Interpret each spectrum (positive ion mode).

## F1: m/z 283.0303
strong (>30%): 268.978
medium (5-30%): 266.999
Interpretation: Likely inorganic or metal-containing ion. tR 13 s.

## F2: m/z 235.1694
strong (>30%): 235.169 [C15H23O2+ (precursor)] 179.107 [C11H15O2+] 57.071 [C4H9+]
medium (5-30%): 212.027 228.022 227.022
weak (<5%): 217.195 123.081 [C8H11O+] 225.043 123.044 [C7H7O2+]
Interpretation: Tentatively 3,5-Ditert-butyl-4-hydroxybenzaldehyde, CC(C)(C)c1cc(C=O)cc(C(C)(C)C)c1O (C15H22O2, [M+H]+). A better scan would help confirm this. tR 13 s.
Ranked candidates for C15H22O2 [M+H]+: 3,5-Ditert-butyl-4-hydroxybenzaldehyde, CC(C)(C)c1cc(C=O)cc(C(C)(C)C)c1O (0.51); 3,5-Di-tert-butylsalicylaldehyde, CC(C)(C)c1cc(C=O)c(O)c(C(C)(C)C)c1 (0.15); [4-(4,4-dimethylpentan-2-yl)phenyl] acetate, CC(=O)Oc1ccc(C(C)CC(C)(C)C)cc1 (0.04); other (0.30)

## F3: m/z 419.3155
strong (>30%): 71.086 [C5H11+] 149.023 [C8H5O3+] 85.102 [C6H13+] 57.071 [C4H9+]
Interpretation: C26H43O4+; most likely C26H42O4 as [M+H]+. No structure assigned. Likely class: Benzene and substituted derivatives. tR 15 s.
Ranked candidates for C26H42O4 [M+H]+: Diisononyl phthalate, CC(C)CCCCCCOC(=O)c1ccccc1C(=O)OCCCCCCC(C)C (0.30); Bis(3,5,5-trimethylhexyl) phthalate, CC(CCOC(=O)c1ccccc1C(=O)OCCC(C)CC(C)(C)C)CC(C)(C)C (0.05); bis(2,4-dimethylheptyl) benzene-1,2-dicarboxylate, CCCC(C)CC(C)COC(=O)c1ccccc1C(=O)OCC(C)CC(C)CCC (0.03); other (0.62)

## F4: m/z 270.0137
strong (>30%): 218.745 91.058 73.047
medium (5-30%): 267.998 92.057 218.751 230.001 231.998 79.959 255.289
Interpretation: Likely siloxane background ion. A better scan would help confirm this. tR 17 s.

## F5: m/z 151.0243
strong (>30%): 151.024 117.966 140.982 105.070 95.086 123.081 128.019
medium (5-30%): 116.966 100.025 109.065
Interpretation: Unknown. tR 18 s.

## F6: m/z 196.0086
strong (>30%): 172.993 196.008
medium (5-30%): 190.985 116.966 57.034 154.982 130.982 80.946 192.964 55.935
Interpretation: Likely inorganic or metal-containing ion. tR 21 s.

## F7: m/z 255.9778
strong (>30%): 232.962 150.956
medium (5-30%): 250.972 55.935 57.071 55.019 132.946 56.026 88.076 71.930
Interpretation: Likely inorganic or metal-containing ion. tR 23 s.

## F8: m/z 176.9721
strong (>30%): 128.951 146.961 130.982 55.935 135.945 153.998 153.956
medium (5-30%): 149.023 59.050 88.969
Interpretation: Likely inorganic or metal-containing ion. tR 23 s.

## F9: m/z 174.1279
strong (>30%): 174.128 [C12H16N+ (precursor)]
medium (5-30%): 132.081 [C9H10N+] 118.065 [C8H8N+] 159.104 [C11H13N+•] 145.089 [C10H11N+•]
weak (<5%): 146.079 158.096 [C11H12N+] 144.081 [C10H10N+] 57.071 [C4H9+] 146.097 [C10H12N+]
Interpretation: Likely 2,2,4-Trimethyl-1,2-dihydroquinoline, CC1=CC(C)(C)Nc2ccccc21 (C12H15N, [M+H]+). Likely class: Quinolines and derivatives. tR 24 s.
Ranked candidates for C12H15N [M+H]+: 2,2,4-Trimethyl-1,2-dihydroquinoline, CC1=CC(C)(C)Nc2ccccc21 (0.87); other (0.13)

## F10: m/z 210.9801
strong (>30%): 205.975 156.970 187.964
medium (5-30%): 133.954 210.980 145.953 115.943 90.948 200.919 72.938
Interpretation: Likely inorganic or metal-containing ion. tR 25 s.

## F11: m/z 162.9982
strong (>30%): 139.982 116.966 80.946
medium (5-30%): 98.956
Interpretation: Likely inorganic or metal-containing ion. tR 25 s.

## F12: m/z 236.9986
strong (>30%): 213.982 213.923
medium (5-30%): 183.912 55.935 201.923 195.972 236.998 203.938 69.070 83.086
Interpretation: Likely inorganic or metal-containing ion. tR 26 s.

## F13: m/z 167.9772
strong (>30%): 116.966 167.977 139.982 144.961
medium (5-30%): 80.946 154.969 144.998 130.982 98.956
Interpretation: Likely inorganic or metal-containing ion. tR 27 s.

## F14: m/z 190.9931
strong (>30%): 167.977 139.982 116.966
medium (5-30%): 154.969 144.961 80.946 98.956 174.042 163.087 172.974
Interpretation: Likely inorganic or metal-containing ion. tR 27 s.

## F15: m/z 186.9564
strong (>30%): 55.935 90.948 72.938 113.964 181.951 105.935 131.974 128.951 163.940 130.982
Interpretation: Likely inorganic or metal-containing ion. tR 28 s.

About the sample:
Mass spectrometer: Q Exactive HF
Preparation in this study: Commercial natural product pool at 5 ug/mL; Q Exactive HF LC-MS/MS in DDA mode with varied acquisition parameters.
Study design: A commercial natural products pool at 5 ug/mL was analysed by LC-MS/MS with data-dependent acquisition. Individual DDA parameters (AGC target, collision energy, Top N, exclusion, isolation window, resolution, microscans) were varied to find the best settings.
Sample metadata: dose: 5 ug/mL; method: DDA, MS2 resolution 60K; material: commercial natural products pool
Study: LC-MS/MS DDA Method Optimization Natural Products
